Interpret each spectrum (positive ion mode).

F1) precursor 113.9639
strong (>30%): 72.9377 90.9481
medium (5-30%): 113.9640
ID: Reads as iron adduct ion (FeC2H4NO+). Retention 8.3 min.

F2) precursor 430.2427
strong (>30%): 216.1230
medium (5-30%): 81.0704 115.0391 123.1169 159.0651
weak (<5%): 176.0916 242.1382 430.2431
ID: Peaks explained: 216.1230 C10H18NO4+, 123.1169 C9H15+. Tentatively COC(=O)CCC(=O)OCCN1C(C)(C)CC(OC(=O)CCC(=O)OC)CC1(C)C or a related isomer (C21H35NO8, [M+H]+). Retention 7.6 min.
Possible structures for C21H35NO8 [M+H]+ (probability): 46% COC(=O)CCC(=O)OCCN1C(C)(C)CC(OC(=O)CCC(=O)OC)CC1(C)C; 54% not listed

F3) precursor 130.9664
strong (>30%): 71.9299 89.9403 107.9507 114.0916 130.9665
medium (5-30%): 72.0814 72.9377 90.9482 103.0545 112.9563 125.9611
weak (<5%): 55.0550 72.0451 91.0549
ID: Reads as inorganic or metal-containing ion. Retention 7.6 min.

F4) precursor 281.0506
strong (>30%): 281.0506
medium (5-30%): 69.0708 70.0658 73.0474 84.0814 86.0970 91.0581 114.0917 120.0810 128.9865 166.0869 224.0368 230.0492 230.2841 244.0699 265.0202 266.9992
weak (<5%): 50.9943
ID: Reads as siloxane background ion. This scan alone may not settle the call. Retention 8.5 min.

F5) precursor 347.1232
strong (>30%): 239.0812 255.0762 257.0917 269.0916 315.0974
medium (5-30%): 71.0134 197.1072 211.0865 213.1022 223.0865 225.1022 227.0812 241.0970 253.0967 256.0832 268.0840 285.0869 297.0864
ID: Mass differences fit CH4O to 315.0974. C17H19N2O6+; most likely C17H18N2O6 as [M+H]+. No structure assigned. Retention 7.9 min.

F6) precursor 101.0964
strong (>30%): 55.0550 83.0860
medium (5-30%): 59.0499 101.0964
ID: Mass differences fit H2O to 83.0860, C2H6O to 55.0550. C6H13O+; most likely C6H12O as [M+H]+. No structure assigned. Retention 8.0 min.

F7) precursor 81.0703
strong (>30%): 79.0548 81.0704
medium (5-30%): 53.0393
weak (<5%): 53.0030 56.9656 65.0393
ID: Mass differences fit C2H4 to 53.0393. Small ions: 79.0548 C6H7+. No formula scored well. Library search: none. Retention 7.4 min.

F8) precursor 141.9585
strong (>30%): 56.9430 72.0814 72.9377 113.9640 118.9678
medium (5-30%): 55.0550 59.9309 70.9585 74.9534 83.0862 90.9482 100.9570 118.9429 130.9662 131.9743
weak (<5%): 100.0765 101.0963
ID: Reads as inorganic or metal-containing ion. Retention 8.7 min.

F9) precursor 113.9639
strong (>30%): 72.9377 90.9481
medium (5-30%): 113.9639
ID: Reads as inorganic or metal-containing ion. Retention 7.9 min.

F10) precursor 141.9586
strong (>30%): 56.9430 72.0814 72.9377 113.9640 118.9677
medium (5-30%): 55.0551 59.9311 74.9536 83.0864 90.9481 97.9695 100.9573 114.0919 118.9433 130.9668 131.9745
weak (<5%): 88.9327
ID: Reads as inorganic or metal-containing ion. Retention 7.5 min.

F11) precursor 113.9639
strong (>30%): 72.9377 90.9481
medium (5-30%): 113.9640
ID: Reads as iron adduct ion (FeC2H4NO+). Retention 8.7 min.

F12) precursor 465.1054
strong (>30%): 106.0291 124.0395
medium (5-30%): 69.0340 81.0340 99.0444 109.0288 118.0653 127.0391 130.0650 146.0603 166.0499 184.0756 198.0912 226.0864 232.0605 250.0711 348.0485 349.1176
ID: Fragments: 124.0395 C6H6NO2+, 106.0291 C6H4NO+. Tentatively O=C(OCC1OC(n2ccc3ccccc32)C(O)C(OP(=O)(O)O)C1O)c1cccnc1 or a related isomer (C20H21N2O9P, [M+H]+). Retention 8.3 min.
Possible structures for C20H21N2O9P [M+H]+ (probability): 40% O=C(OCC1OC(n2ccc3ccccc32)C(O)C(OP(=O)(O)O)C1O)c1cccnc1; 60% not listed

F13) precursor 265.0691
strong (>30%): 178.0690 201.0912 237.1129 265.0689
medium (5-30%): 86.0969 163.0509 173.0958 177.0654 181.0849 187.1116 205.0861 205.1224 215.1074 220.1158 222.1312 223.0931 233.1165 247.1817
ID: The ion is C12H10N4NaO2+. This ion alone may not settle the call. Retention 7.9 min.

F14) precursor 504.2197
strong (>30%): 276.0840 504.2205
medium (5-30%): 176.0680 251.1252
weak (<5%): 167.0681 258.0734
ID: No formula scored well. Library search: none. Retention 8.0 min.

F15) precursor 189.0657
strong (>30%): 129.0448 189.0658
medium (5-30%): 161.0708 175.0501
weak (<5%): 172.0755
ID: Mass differences fit CO to 161.0708, C2H4O2 to 129.0448. C10H9N2O2+; most likely C10H8N2O2 as [M+H]+. No structure assigned. Retention 8.1 min.

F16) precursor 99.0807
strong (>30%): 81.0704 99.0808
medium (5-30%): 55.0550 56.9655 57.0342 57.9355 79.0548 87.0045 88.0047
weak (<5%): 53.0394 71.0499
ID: Mass differences fit H2O to 81.0704, C3H6 to 57.0342. Fragment formulas: 81.0704 C6H9+, 71.0499 C4H7O+, 57.0342 C3H5O+, 55.0550 C4H7+, 53.0394 C4H5+. C6H11O+; most likely C6H10O as [M+H]+. No structure assigned. Retention 8.1 min.
Possible structures for C6H10O [M+H]+ (probability): 10% Cyclohexanone, O=C1CCCCC1; 90% not listed

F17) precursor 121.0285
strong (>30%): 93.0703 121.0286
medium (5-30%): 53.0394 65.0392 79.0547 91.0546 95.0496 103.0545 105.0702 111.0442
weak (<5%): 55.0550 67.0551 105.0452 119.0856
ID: The ion is C7H5O2+. Retention 8.4 min.

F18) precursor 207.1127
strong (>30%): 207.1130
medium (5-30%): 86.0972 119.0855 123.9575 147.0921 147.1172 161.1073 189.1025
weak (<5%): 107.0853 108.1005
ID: Mass differences fit H2O to 189.1025, CH2O2 to 161.1073, C2H4O2 to 147.0921. Main product ions: 189.1025 C11H13N2O+, 161.1073 C10H13N2+. [M+H]+ of C11H14N2O2, probably 3-(5,6,7,8-tetrahydro-1,8-naphthyridin-2-yl)propanoic acid, O=C(O)CCc1ccc2c(n1)NCCC2. Retention 8.7 min.
Possible structures for C11H14N2O2 [M+H]+ (probability): 72% 3-(5,6,7,8-tetrahydro-1,8-naphthyridin-2-yl)propanoic acid, O=C(O)CCc1ccc2c(n1)NCCC2; 28% not listed

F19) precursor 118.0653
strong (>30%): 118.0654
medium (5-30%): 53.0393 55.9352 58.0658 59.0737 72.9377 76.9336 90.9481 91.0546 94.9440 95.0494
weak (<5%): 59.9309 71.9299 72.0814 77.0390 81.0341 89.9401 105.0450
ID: Mass differences fit HCN to 91.0546. Main product ions: 91.0546 C7H7+, 77.0390 C6H5+, 53.0393 C4H5+. The ion is C8H8N+. Retention 8.5 min.

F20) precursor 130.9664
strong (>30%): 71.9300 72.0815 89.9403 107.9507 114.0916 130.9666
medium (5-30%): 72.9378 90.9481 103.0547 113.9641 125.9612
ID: Reads as inorganic or metal-containing ion. Retention 8.2 min.

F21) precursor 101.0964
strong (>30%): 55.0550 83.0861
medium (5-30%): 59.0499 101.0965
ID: Mass differences fit H2O to 83.0861, C2H6O to 55.0550. C6H13O+; most likely C6H12O as [M+H]+. No structure assigned. Retention 8.4 min.

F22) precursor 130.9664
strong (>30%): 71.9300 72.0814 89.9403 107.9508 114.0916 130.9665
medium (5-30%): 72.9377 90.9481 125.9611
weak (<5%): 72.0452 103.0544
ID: Reads as inorganic or metal-containing ion. Retention 8.9 min.

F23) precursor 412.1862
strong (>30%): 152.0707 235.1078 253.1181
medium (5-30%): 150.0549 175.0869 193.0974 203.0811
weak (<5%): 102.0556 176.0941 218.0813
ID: Ion formula probably C22H26N3O5+. Retention 8.2 min.

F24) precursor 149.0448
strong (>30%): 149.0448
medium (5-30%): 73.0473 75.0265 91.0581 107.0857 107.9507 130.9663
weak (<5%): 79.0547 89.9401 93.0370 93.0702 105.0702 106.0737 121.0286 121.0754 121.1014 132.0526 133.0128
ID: The ion at 75.0265 would be the monomer if this is a proton-bound dimer. Small ions: 79.0547 C6H7+. No formula scored well. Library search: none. Retention 7.7 min.

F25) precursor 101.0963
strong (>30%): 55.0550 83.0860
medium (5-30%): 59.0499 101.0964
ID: Mass differences fit H2O to 83.0860, C2H6O to 55.0550. C6H13O+; most likely C6H12O as [M+H]+. No structure assigned. Retention 7.7 min.

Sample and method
Sample origin: Caenorhabditis elegans
MS platform: Q Exactive HF
Material: spent medium (exo-metabolome)
Genotype: wild type (N2)
Method: MS2 acquisition: top5
Title: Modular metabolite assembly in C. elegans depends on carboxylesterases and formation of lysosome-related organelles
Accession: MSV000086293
